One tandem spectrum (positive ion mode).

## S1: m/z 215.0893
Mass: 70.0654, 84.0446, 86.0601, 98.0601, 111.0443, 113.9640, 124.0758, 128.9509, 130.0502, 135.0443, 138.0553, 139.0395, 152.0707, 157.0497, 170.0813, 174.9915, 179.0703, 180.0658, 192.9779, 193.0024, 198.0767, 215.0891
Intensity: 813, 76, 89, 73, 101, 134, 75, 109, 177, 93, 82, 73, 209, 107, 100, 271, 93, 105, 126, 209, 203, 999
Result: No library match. No confident formula. Fragments with one fitting formula: 170.0813 C8H12NO3+, 157.0497 C7H9O4+, 139.0395 C7H7O3+, 138.0553 C7H8NO2+, 124.0758 C7H10NO+, 98.0601 C5H8NO+, 86.0601 C4H8NO+, 84.0446 C4H6NO+, 70.0654 C4H8N+. Retention time: 0.4 min.

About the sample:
Sample origin: Homo sapiens
Mass spectrometer: Q Exactive
Run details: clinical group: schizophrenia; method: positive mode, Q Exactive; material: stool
Dataset: Schizophrenia and aging study
